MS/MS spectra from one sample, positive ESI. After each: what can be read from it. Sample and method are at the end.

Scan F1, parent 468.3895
{65.0020 / 25 (C4HO+); 88.1118 / 38; 89.0596 / 100; 133.0859 / 93; 177.1124 / 28; 224.7621 / 23; 236.1725 / 24; 283.1750 / 48 (C12H27O7+); 410.2774 / 28; 419.1634 / 24}
Ion formula probably C24H54NO7+. Confidence 0.77. Eluted at 1269 s. Energy setting: 30.

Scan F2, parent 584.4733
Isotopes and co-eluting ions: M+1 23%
{89.0594 / 100 (C4H9O2+); 133.0858 / 92 (C6H13O3+); 177.1127 / 26 (C8H17O4+); 540.9871 / 19}
Tentatively CCCCCCCCCCCCCCOCCOCCOCCOCCOCCOCCOCCOCCO or a related isomer (C30H62O9, [M+NH4]+). Class: Organooxygen compounds. Confidence 0.60. Eluted at 1269 s. Energy setting: 30.
Structure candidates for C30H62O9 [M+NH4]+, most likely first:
CCCCCCCCCCCCCCOCCOCCOCCOCCOCCOCCOCCOCCO: 60%
something else: 40%

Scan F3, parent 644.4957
{89.0595 / 89 (C4H9O2+); 94.0229 / 20; 133.0854 / 100 (C6H13O3+); 177.1116 / 26 (C8H17O4+); 215.1506 / 16; 257.1843 / 16}
Ion C32H70NO11+, likely [M+NH4]+ of C32H66O11; structure open. Confidence 0.85. Eluted at 1268 s. Energy setting: 30.
Structure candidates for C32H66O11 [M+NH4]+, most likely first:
CCCCCCCCCCCCOCCOCCOCCOCCOCCOCCOCCOCCOCCOCCO: 37%
CC(C)CC(C)CC(CC(C)C)OCCOCCOCCOCCOCCOCCOCCOCCOCCOCCO: 6%
CCCCCCCCCCC(C)OCCOCCOCCOCCOCCOCCOCCOCCOCCOCCO (in silico): 4%
something else: 53%

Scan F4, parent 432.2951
{68.0058 / 31; 88.1119 / 100 (C5H14N+); 102.1277 / 68 (C6H16N+); 133.0846 / 32; 169.9602 / 36}
Ion formula probably C22H42NO7+. This scan alone may not settle the call. Confidence 0.71. Eluted at 1268 s. Energy setting: 30.

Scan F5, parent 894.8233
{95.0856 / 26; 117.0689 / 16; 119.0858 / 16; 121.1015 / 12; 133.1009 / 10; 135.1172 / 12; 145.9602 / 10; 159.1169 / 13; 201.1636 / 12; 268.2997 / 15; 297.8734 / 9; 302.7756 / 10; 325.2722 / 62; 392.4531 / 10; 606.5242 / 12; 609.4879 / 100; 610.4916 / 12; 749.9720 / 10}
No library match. Formula: undetermined. Small ions: 159.1169 C12H15+, 133.1009 C10H13+, 119.0858 C9H11+, 95.0856 C7H11+. Eluted at 1268 s. Energy setting: 30.

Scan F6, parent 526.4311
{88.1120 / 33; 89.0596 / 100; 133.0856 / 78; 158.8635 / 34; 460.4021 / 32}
Ion formula probably C27H60NO8+. Confidence 0.62. Eluted at 1268 s. Energy setting: 30.

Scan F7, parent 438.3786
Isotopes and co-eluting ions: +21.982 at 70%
{89.0599 / 95; 127.0107 / 32; 133.0859 / 100; 239.1494 / 82 (C10H23O6+)}
Ion formula probably C23H52NO6+. Confidence 0.75. Eluted at 1268 s. Energy setting: 30.
Structure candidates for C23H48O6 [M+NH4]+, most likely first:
2-[2-[2-[2-(2-tridecoxyethoxy)ethoxy]ethoxy]ethoxy]ethanol, CCCCCCCCCCCCCOCCOCCOCCOCCOCCO: 17%
something else: 83%

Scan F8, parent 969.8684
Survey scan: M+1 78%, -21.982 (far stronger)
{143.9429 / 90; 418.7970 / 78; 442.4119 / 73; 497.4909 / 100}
Ion formula probably C62H114NO6+. What was isolated is the M+1 isotope of that ion. Eluted at 1269 s. Energy setting: 30.

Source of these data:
Species: Caenorhabditis elegans
MS platform: Thermo Orbitrap ID-X Tribrid
Genotype: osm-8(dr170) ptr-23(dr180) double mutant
Time: day 1 adult
Material: whole worms (day 1 adults)
Medium: NGM plates with OP50, 51 mM NaCl
Method: positive mode lipidomics, C18
Sample: sample source: C.Elegans tissue
Data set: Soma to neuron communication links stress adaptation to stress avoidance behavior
